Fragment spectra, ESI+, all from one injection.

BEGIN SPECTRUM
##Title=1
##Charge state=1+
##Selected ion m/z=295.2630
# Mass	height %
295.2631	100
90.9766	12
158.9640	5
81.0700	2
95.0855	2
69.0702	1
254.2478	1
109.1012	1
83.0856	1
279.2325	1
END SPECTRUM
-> Composition C19H35O2+; not identified further. This scan alone may not settle the call. It comes off at 6.2 min.

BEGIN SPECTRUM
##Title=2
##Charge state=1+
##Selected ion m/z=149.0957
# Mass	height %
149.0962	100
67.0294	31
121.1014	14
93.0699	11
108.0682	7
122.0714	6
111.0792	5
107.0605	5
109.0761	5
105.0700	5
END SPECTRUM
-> Composition C10H13O+; not identified further. Possibly formed in the source. It comes off at 7.0 min.

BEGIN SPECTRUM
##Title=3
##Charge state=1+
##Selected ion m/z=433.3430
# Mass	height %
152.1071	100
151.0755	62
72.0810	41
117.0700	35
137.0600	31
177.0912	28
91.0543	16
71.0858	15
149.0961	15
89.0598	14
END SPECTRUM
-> Tentative composition C26H45N2O3+. (p = 0.58). It comes off at 5.9 min.
Peak formulas, by exact mass: m/z 71.0858 C5H11+ | m/z 72.0810 C4H10N+ | m/z 91.0543 C7H7+ | m/z 117.0700 C9H9+ | m/z 137.0600 C8H9O2+ | m/z 149.0961 C10H13O+ | m/z 151.0755 C9H11O2+ | m/z 152.1071 C9H14NO+ | m/z 177.0912 C11H13O2+

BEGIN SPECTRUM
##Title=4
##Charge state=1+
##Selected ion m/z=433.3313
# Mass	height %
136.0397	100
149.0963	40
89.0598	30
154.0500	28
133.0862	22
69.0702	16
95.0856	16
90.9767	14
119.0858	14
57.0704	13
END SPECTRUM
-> Tentative composition C27H45O4+. (p = 0.62). It comes off at 6.5 min.
Peak formulas, by exact mass: m/z 57.0704 C4H9+ | m/z 69.0702 C5H9+ | m/z 95.0856 C7H11+ | m/z 119.0858 C9H11+ | m/z 149.0963 C10H13O+

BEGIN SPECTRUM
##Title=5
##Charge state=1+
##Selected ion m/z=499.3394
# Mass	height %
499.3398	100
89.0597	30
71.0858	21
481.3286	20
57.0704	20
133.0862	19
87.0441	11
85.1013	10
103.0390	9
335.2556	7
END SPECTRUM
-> Tentative composition C29H48NaO5+. Another ion of the same compound would help confirm this. (p = 0.55). It comes off at 5.9 min.
Peak formulas, by exact mass: m/z 57.0704 C4H9+ | m/z 71.0858 C5H11+ | m/z 85.1013 C6H13+ | m/z 87.0441 C4H7O2+ | m/z 103.0390 C4H7O3+ | m/z 335.2556 C19H36NaO3+ | m/z 481.3286 C29H46NaO4+ | m/z 499.3398 C29H48NaO5+ precursor

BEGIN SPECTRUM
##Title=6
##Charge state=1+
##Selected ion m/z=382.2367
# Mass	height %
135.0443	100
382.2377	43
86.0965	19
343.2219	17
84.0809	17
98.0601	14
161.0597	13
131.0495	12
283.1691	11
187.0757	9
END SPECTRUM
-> [M+H]+ of C24H31NO3; a weak lead is O=C(C=CC=CCCCCCCC=Cc1ccc2c(c1)OCO2)N1CCCC1 or something close to it. Likely class: Benzodioxoles. (p = 0.52). It comes off at 6.1 min.
Candidates for C24H31NO3 [M+H]+, with the chance of each: O=C(C=CC=CCCCCCCC=Cc1ccc2c(c1)OCO2)N1CCCC1, p=0.19 | CC(C)CNC(=O)C=CC=CC=CCCCCC=Cc1ccc2c(c1)OCO2 (in silico), p=0.04 | none of these, p=0.77
Peak formulas, by exact mass: m/z 84.0809 C5H10N+ | m/z 86.0965 C5H12N+ | m/z 98.0601 C5H8NO+ | m/z 131.0495 C9H7O+ | m/z 135.0443 C8H7O2+ | m/z 161.0597 C10H9O2+ | m/z 187.0757 C12H11O2+ | m/z 283.1691 C19H23O2+ | m/z 382.2377 C24H32NO3+ precursor

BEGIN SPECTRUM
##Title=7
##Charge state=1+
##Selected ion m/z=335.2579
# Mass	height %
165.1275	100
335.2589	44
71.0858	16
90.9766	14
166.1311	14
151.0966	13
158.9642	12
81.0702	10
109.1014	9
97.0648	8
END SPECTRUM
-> Tentative composition C21H35O3+. (p = 0.86). It comes off at 6.6 min.
Peak formulas, by exact mass: m/z 71.0858 C5H11+ | m/z 81.0702 C6H9+ | m/z 97.0648 C6H9O+ | m/z 109.1014 C8H13+ | m/z 165.1275 C11H17O+ | m/z 335.2589 C21H35O3+ precursor

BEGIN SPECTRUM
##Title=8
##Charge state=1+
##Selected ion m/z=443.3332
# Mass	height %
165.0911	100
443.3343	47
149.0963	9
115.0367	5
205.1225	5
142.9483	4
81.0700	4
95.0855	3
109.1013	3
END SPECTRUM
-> Tentative composition C23H48NaO6+. Another ion of the same compound would help confirm this. (p = 0.59). It comes off at 6.0 min.
Peak formulas, by exact mass: m/z 115.0367 C3H8NaO3+ | m/z 149.0963 C10H13O+ | m/z 165.0911 C10H13O2+ | m/z 443.3343 C23H48NaO6+ precursor

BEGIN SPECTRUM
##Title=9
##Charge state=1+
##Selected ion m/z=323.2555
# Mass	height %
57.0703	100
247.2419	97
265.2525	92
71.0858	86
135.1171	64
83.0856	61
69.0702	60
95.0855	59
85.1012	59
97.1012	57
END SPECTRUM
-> Tentative composition C18H36NaO3+. (p = 0.85). It comes off at 6.0 min.
Peak formulas, by exact mass: m/z 57.0703 C4H9+ | m/z 69.0702 C5H9+ | m/z 71.0858 C5H11+ | m/z 83.0856 C6H11+ | m/z 85.1012 C6H13+ | m/z 95.0855 C7H11+ | m/z 97.1012 C7H13+ | m/z 135.1171 C10H15+ | m/z 247.2419 C18H31+ | m/z 265.2525 C18H33O+

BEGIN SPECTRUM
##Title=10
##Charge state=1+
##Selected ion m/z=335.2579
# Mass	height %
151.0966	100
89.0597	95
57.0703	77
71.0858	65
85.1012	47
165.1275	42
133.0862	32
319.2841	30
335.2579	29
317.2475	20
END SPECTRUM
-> Composition C21H35O3+; not identified further. (p = 0.99). It comes off at 5.8 min.
Peak formulas, by exact mass: m/z 57.0703 C4H9+ | m/z 71.0858 C5H11+ | m/z 85.1012 C6H13+ | m/z 165.1275 C11H17O+ | m/z 317.2475 C21H33O2+ | m/z 335.2579 C21H35O3+ precursor

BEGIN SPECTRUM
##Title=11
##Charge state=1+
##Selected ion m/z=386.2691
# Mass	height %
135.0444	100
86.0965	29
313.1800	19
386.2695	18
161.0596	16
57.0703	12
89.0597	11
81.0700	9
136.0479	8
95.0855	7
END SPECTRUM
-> [M+H]+ of C24H35NO3; a weak lead is CC(C)CNC(=O)C=CCCCCCCCCC=Cc1ccc2c(c1)OCO2 or something close to it. Likely class: Benzodioxoles. (p = 0.53). It comes off at 6.3 min.
Candidates for C24H35NO3 [M+H]+, with the chance of each: CC(C)CNC(=O)C=CCCCCCCCCC=Cc1ccc2c(c1)OCO2, p=0.53 | none of these, p=0.47
Peak formulas, by exact mass: m/z 57.0703 C4H9+ | m/z 81.0700 C6H9+ | m/z 86.0965 C5H12N+ | m/z 95.0855 C7H11+ | m/z 135.0444 C8H7O2+ | m/z 161.0596 C10H9O2+ | m/z 313.1800 C20H25O3+ | m/z 386.2695 C24H36NO3+ precursor

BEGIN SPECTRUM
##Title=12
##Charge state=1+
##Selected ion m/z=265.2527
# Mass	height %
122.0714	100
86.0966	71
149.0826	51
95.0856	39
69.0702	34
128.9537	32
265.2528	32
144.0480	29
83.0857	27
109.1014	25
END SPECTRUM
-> Low-mass fragments fit 109.1014 C8H13+, 95.0856 C7H11+, 83.0857 C6H11+, 69.0702 C5H9+. No confident formula. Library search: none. It comes off at 6.3 min.

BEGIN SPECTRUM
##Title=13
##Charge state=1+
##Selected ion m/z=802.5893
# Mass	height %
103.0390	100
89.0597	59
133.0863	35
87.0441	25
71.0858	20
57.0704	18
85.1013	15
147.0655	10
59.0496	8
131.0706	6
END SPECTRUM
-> [M+NH4]+ of C40H80O14; a weak lead is CCCCCCCCCCCCCCCCOCCOCCOCCOCCOCCOCCOCCOCCOCCOCCOCCOCC(=O)O or something close to it. (p = 0.57). It comes off at 7.0 min.
Candidates for C40H80O14 [M+NH4]+, with the chance of each: CCCCCCCCCCCCCCCCOCCOCCOCCOCCOCCOCCOCCOCCOCCOCCOCCOCC(=O)O, p=0.57 | none of these, p=0.43
Peak formulas, by exact mass: m/z 57.0704 C4H9+ | m/z 59.0496 C3H7O+ | m/z 71.0858 C5H11+ | m/z 85.1013 C6H13+ | m/z 87.0441 C4H7O2+ | m/z 89.0597 C4H9O2+ | m/z 103.0390 C4H7O3+ | m/z 131.0706 C6H11O3+ | m/z 133.0863 C6H13O3+ | m/z 147.0655 C6H11O4+

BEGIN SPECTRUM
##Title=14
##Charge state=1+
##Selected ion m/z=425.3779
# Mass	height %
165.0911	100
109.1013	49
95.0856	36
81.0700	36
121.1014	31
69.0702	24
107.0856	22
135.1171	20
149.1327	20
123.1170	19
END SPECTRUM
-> Composition C30H49O+; not identified further. (p = 1.00). It comes off at 6.7 min.
Peak formulas, by exact mass: m/z 69.0702 C5H9+ | m/z 81.0700 C6H9+ | m/z 95.0856 C7H11+ | m/z 107.0856 C8H11+ | m/z 109.1013 C8H13+ | m/z 121.1014 C9H13+ | m/z 123.1170 C9H15+ | m/z 135.1171 C10H15+ | m/z 149.1327 C11H17+

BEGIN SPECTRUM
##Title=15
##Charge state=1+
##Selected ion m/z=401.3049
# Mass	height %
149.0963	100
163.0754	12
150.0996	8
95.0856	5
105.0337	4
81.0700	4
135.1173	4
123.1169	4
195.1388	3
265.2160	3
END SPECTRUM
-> Tentative composition C26H41O3+. This scan alone may not settle the call. (p = 0.81). It comes off at 5.9 min.
Peak formulas, by exact mass: m/z 81.0700 C6H9+ | m/z 95.0856 C7H11+ | m/z 105.0337 C7H5O+ | m/z 149.0963 C10H13O+ | m/z 163.0754 C10H11O2+

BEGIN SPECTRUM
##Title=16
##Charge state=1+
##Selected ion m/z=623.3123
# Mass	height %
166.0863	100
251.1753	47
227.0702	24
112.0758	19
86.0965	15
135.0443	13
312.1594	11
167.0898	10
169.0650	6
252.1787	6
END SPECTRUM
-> [M+H]+ of C38H42N2O6, probably O=C(C1C(C=CC=Cc2ccc3c(c2)OCO3)C(C=CC=Cc2ccc3c(c2)OCO3)C1C(=O)N1CCCCC1)N1CCCCC1. Likely class: Benzodioxoles. (p = 0.74). It comes off at 6.1 min.
Candidates for C38H42N2O6 [M+H]+, with the chance of each: O=C(C1C(C=CC=Cc2ccc3c(c2)OCO3)C(C=CC=Cc2ccc3c(c2)OCO3)C1C(=O)N1CCCCC1)N1CCCCC1, p=0.74 | none of these, p=0.26
Peak formulas, by exact mass: m/z 86.0965 C5H12N+ from *N1CCCCC1 | m/z 112.0758 C6H10NO+ from *C(=O)N1CCCCC1 | m/z 135.0443 C8H7O2+ | m/z 166.0863 C9H12NO2+ | m/z 169.0650 C12H9O+ | m/z 227.0702 C14H11O3+ | m/z 251.1753 C14H23N2O2+ | m/z 312.1594 C19H22NO3+

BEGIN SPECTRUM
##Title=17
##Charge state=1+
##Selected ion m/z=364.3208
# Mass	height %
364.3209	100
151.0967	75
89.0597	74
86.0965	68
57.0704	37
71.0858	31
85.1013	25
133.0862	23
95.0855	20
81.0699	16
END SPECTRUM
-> Low-mass fragments fit 151.0967 C6H15O4+, 133.0862 C6H13O3+, 95.0855 C7H11+, 89.0597 C4H9O2+, 86.0965 C5H12N+, 85.1013 C6H13+, 81.0699 C6H9+, 71.0858 C5H11+, 57.0704 C4H9+. Commonly read as 133.0862 (polyethylene glycol unit), 89.0597 (polyethylene glycol unit), 86.0965 (leucine or isoleucine immonium), though other structures fit. No confident formula. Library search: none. It comes off at 6.5 min.

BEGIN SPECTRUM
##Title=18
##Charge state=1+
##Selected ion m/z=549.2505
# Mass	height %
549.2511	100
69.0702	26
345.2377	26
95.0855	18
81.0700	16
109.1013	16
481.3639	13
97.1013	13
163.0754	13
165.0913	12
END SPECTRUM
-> Ranked ion formulas (unconfirmed): C20H41N2O15+, score 0.73. Under C20H41N2O15+: main product ions: 345.2377 C17H33N2O5+, 165.0913 C10H13O2+, 163.0754 C10H11O2+, 109.1013 C8H13+, 97.1013 C7H13+, 95.0855 C7H11+, 81.0700 C6H9+, 69.0702 C5H9+. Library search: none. It comes off at 6.6 min.

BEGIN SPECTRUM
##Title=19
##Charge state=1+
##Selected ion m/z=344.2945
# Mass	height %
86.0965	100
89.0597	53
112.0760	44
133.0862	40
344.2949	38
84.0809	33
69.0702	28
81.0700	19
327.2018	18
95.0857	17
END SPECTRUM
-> Tentatively the lipid FA 18:4 amide of piperidine (C23H37NO, [M+H]+). This scan alone may not settle the call. (p = 0.69). It comes off at 6.9 min.
Peak formulas, by exact mass: m/z 69.0702 C5H9+ | m/z 81.0700 C6H9+ | m/z 84.0809 C5H10N+ | m/z 86.0965 C5H12N+ | m/z 95.0857 C7H11+ | m/z 112.0760 C6H10NO+ | m/z 344.2949 C23H38NO+ precursor

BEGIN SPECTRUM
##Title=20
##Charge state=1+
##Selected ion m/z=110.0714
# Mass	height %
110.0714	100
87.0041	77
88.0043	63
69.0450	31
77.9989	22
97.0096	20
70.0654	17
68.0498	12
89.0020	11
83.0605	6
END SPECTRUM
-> Composition C5H8N3+; not identified further. This scan alone may not settle the call. Much of the strong signal is not assigned to this ion. It comes off at 6.8 min.

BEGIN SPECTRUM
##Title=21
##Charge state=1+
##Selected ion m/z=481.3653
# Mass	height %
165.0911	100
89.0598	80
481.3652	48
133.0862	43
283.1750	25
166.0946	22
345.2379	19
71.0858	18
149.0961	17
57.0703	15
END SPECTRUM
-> Likely formula C30H50O3 ([M+Na]+, ion C30H50NaO3+). (p = 0.79). It comes off at 6.4 min.
Candidates for C30H50O3 [M+Na]+, with the chance of each: CC(=O)C(C)CCCC(C)CCCC(C)CCCC1(C)CCc2c(C)c(O)c(C)c(C)c2O1, p=0.09 | Cc1c(C)c2c(c(C)c1OC=O)CCC(C)(CCCC(C)CCCC(C)CCCC(C)C)O2, p=0.09 | CC(=O)Oc1c(C)c(C)c2c(c1C)CCC(CCCC(C)CCCC(C)CCCC(C)C)O2, p=0.05 | none of these, p=0.77
Peak formulas, by exact mass: m/z 57.0703 C4H9+ | m/z 71.0858 C5H11+ | m/z 149.0961 C10H13O+ | m/z 165.0911 C10H13O2+ | m/z 481.3652 C30H50NaO3+ precursor

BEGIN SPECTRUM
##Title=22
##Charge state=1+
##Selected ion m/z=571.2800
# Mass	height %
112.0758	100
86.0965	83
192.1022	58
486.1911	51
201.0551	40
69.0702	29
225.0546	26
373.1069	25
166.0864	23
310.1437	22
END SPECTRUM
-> [M+H]+ of C34H38N2O6; a weak lead is O=C(C=CC1C(C(=O)N2CCCCC2)C(C=Cc2ccc3c(c2)OCO3)C1c1ccc2c(c1)OCO2)N1CCCCC1 or something close to it. Likely class: Benzodioxoles. (p = 0.52). It comes off at 5.5 min.
Candidates for C34H38N2O6 [M+H]+, with the chance of each: O=C(C1C=CC(c2ccc3c(c2)OCO3)C(C=Cc2ccc3c(c2)OCO3)C1C(=O)N1CCCCC1)N1CCCCC1, p=0.14 | O=C(C1C=CC(c2ccc3c(c2)OCO3)C(C(=O)N2CCCCC2)C1C=Cc1ccc2c(c1)OCO2)N1CCCCC1, p=0.05 | O=C(C=CC1C(C(=O)N2CCCCC2)C(C=Cc2ccc3c(c2)OCO3)C1c1ccc2c(c1)OCO2)N1CCCCC1, p=0.03 | O=C(C=CC1C(C(=O)N2CCCCC2)C=CC(c2ccc3c(c2)OCO3)C1c1ccc2c(c1)OCO2)N1CCCCC1, p=0.03 | none of these, p=0.75
Peak formulas, by exact mass: m/z 69.0702 C5H9+ | m/z 86.0965 C5H12N+ | m/z 112.0758 C6H10NO+ | m/z 166.0864 C9H12NO2+ | m/z 192.1022 C11H14NO2+ | m/z 201.0551 C12H9O3+ | m/z 225.0546 C14H9O3+ | m/z 310.1437 C19H20NO3+ | m/z 373.1069 C23H17O5+ | m/z 486.1911 C29H28NO6+

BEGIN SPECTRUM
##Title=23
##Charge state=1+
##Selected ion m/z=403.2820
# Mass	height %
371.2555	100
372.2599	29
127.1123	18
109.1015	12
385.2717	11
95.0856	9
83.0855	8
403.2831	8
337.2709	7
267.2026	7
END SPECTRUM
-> Tentative composition C23H40NaO4+. Likely class: Prenol lipids. (p = 0.61). It comes off at 6.7 min.
Peak formulas, by exact mass: m/z 83.0855 C6H11+ | m/z 95.0856 C7H11+ | m/z 109.1015 C8H13+ | m/z 127.1123 C8H15O+ | m/z 337.2709 C19H38NaO3+ | m/z 371.2555 C22H36NaO3+ | m/z 385.2717 C23H38NaO3+ | m/z 403.2831 C23H40NaO4+ precursor

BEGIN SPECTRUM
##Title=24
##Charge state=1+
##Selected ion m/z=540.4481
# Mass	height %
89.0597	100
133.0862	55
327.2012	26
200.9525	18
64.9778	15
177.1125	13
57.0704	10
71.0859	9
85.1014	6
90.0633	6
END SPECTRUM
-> [M+NH4]+ of C28H58O8; a weak lead is CCCCCCCCCCCCCCOCCOCCOCCOCCOCCOCCOCCO or something close to it. Likely class: Organooxygen compounds. (p = 0.57). It comes off at 6.6 min.
Candidates for C28H58O8 [M+NH4]+, with the chance of each: CCCCCCCCCCCCCCOCCOCCOCCOCCOCCOCCOCCO, p=0.57 | none of these, p=0.43
Peak formulas, by exact mass: m/z 57.0704 C4H9+ | m/z 71.0859 C5H11+ | m/z 85.1014 C6H13+ | m/z 327.2012 C14H31O8+

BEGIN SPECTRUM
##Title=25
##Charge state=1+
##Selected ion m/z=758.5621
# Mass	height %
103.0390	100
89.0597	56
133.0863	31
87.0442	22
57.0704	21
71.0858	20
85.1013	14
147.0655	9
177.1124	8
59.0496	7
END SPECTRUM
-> [M+NH4]+ of C38H76O13; a weak lead is CCCCCCCCCCCCCCCCOCCOCCOCCOCCOCCOCCOCCOCCOCCOCCOCC(=O)O or something close to it. (p = 0.62). It comes off at 7.0 min.
Candidates for C38H76O13 [M+NH4]+, with the chance of each: CCCCCCCCCCCCCCCCOCCOCCOCCOCCOCCOCCOCCOCCOCCOCCOCC(=O)O, p=0.62 | none of these, p=0.38
Peak formulas, by exact mass: m/z 57.0704 C4H9+ | m/z 59.0496 C3H7O+ | m/z 71.0858 C5H11+ | m/z 85.1013 C6H13+ | m/z 87.0442 C4H7O2+ | m/z 89.0597 C4H9O2+ | m/z 103.0390 C4H7O3+ | m/z 133.0863 C6H13O3+ | m/z 147.0655 C6H11O4+ | m/z 177.1124 C8H17O4+

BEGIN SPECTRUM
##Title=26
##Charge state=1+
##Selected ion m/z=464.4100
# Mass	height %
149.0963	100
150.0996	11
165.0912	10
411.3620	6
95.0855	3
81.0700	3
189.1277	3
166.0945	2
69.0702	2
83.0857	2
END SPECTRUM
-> [M+NH4]+ of C29H50O3; a weak lead is Cc1c(C)c2c(c(C)c1O)CCC(C)(CCCC(C)CCCC(C)CCCC(C)(C)O)O2 or something close to it. Likely class: Prenol lipids. (p = 0.50). It comes off at 7.0 min.
Candidates for C29H50O3 [M+NH4]+, with the chance of each: Cc1c(C)c2c(c(C)c1O)CCC(C)(CCCC(C)CCCC(C)CCCC(C)(C)O)O2, p=0.10 | 13-hydroxy-alpha-tocopherol, Cc1c(C)c2c(c(C)c1O)CCC(C)(CCCC(C)CCCC(C)CCCC(C)CO)O2, p=0.07 | Cc1c(C)c2c(c(C)c1O)CCC(C)(CCCC(C)CCCC(C)CCC(O)C(C)C)O2, p=0.04 | none of these, p=0.79
Peak formulas, by exact mass: m/z 149.0963 C10H13O+ | m/z 165.0912 C10H13O2+ | m/z 411.3620 C29H47O+

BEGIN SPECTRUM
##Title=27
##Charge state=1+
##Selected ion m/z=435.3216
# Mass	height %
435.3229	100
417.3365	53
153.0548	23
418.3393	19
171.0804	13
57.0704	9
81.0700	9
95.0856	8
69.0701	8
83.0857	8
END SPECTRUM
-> Low-mass fragments fit 153.0548 C8H9O3+, 95.0856 C7H11+, 83.0857 C6H11+, 81.0700 C6H9+, 69.0701 C5H9+, 57.0704 C4H9+. No confident formula. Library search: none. It comes off at 7.0 min.

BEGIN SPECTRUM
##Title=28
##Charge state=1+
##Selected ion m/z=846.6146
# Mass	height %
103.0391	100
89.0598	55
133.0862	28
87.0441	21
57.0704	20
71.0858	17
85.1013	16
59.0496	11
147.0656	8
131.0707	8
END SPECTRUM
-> Likely formula C42H84O15 ([M+NH4]+, ion C42H88NO15+). (p = 0.87). It comes off at 7.0 min.
Candidates for C42H84O15 [M+NH4]+, with the chance of each: CCCCCCCCCCCCCCCCOCCOCCOCCOCCOCCOCCOCCOCCOCCOCCOCCOCCOCC(=O)O, p=0.44 | none of these, p=0.56
Peak formulas, by exact mass: m/z 57.0704 C4H9+ | m/z 59.0496 C3H7O+ | m/z 71.0858 C5H11+ | m/z 85.1013 C6H13+ | m/z 87.0441 C4H7O2+ | m/z 89.0598 C4H9O2+ | m/z 103.0391 C4H7O3+ | m/z 131.0707 C6H11O3+ | m/z 133.0862 C6H13O3+ | m/z 147.0656 C6H11O4+

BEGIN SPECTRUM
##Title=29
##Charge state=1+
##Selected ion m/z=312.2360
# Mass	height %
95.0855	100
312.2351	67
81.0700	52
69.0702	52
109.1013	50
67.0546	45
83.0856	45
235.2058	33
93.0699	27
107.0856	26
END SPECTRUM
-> Ranked ion formulas (unconfirmed): C18H34NOS+, score 0.50. Top candidate: [M+H]+ of C18H33NOS. Under C18H34NOS+: fragments: 235.2058 C16H27O+, 109.1013 C8H13+, 107.0856 C8H11+, 95.0855 C7H11+, 93.0699 C7H9+, 83.0856 C6H11+, 81.0700 C6H9+, 69.0702 C5H9+, 67.0546 C5H7+. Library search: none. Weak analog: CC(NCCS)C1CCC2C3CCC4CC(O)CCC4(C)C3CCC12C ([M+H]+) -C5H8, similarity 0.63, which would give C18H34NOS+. It comes off at 6.4 min.

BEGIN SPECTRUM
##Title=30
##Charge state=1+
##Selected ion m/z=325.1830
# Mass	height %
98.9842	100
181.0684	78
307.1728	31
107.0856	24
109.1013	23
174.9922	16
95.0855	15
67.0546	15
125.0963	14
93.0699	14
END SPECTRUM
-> Tentative composition C18H29O3S+. (p = 0.66). It comes off at 5.8 min.
Peak formulas, by exact mass: m/z 67.0546 C5H7+ | m/z 93.0699 C7H9+ | m/z 95.0855 C7H11+ | m/z 107.0856 C8H11+ | m/z 109.1013 C8H13+ | m/z 125.0963 C8H13O+ | m/z 181.0684 C10H13OS+ | m/z 307.1728 C18H27O2S+

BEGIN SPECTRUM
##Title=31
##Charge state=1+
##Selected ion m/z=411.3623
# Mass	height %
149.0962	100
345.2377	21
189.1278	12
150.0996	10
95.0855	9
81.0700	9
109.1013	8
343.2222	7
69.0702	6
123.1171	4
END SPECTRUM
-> Likely formula C29H46O ([M+H]+, ion C29H47O+). Likely class: Prenol lipids. (p = 0.75). It comes off at 6.7 min.
Candidates for C29H46O [M+H]+, with the chance of each: CC(C)=CCCC(C)CCCC(C)=CCCC1(C)CCc2cc(C)c(C)c(C)c2O1, p=0.27 | CC(C)=CCCC(C)=CCCC(C)CCCC1(C)CCc2c(C)cc(C)c(C)c2O1 (in silico), p=0.13 | none of these, p=0.60
Peak formulas, by exact mass: m/z 69.0702 C5H9+ | m/z 81.0700 C6H9+ | m/z 95.0855 C7H11+ | m/z 109.1013 C8H13+ | m/z 149.0962 C10H13O+ | m/z 189.1278 C13H17O+

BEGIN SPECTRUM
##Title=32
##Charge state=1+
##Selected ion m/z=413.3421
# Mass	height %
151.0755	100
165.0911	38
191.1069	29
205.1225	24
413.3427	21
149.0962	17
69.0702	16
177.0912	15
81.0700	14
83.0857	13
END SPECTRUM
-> [M+H]+ of C28H44O2; a weak lead is CC(C)=CCCC(C)CCCC(C)=CCCC1(C)CCc2cc(O)c(C)c(C)c2O1 or something close to it. Likely class: Prenol lipids. (p = 0.52). It comes off at 6.5 min.
Candidates for C28H44O2 [M+H]+, with the chance of each: CC(C)=CCCC(C)CCCC(C)=CCCC1(C)CCc2cc(O)c(C)c(C)c2O1, p=0.36 | CC(=CCCC1(C)CCc2c(C)c(O)cc(C)c2O1)CCC=C(C)CCCC(C)C, p=0.20 | C=CC(C(C)CCC=C(C)CCCC(C)C)C1(C)CCc2c(C)c(O)cc(C)c2O1, p=0.03 | none of these, p=0.41
Peak formulas, by exact mass: m/z 69.0702 C5H9+ | m/z 81.0700 C6H9+ | m/z 83.0857 C6H11+ | m/z 149.0962 C10H13O+ | m/z 151.0755 C9H11O2+ | m/z 165.0911 C10H13O2+ | m/z 177.0912 C11H13O2+ | m/z 191.1069 C12H15O2+ | m/z 205.1225 C13H17O2+ | m/z 413.3427 C28H45O2+ precursor

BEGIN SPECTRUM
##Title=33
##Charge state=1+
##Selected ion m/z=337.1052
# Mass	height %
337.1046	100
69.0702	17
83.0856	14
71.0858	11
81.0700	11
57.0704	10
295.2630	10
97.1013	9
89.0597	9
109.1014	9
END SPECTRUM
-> Low-mass fragments fit 109.1014 C8H13+, 97.1013 C7H13+, 89.0597 C4H9O2+, 83.0856 C6H11+, 81.0700 C6H9+, 71.0858 C5H11+, 69.0702 C5H9+, 57.0704 C4H9+. Commonly read as 89.0597 (polyethylene glycol unit), though other structures fit. No confident formula. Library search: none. It comes off at 6.3 min.

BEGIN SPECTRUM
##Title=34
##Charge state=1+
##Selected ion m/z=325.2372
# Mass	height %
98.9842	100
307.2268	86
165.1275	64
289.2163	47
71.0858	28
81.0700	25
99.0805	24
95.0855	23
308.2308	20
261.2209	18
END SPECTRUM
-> Likely formula C19H32O4 ([M+H]+, ion C19H33O4+). (p = 0.92). It comes off at 5.3 min.
Peak formulas, by exact mass: m/z 71.0858 C5H11+ | m/z 81.0700 C6H9+ | m/z 95.0855 C7H11+ | m/z 99.0805 C6H11O+ | m/z 165.1275 C11H17O+ | m/z 261.2209 C18H29O+ | m/z 289.2163 C19H29O2+ | m/z 307.2268 C19H31O3+

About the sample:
Species: Homo sapiens
Mass spectrometer: Q Exactive
Study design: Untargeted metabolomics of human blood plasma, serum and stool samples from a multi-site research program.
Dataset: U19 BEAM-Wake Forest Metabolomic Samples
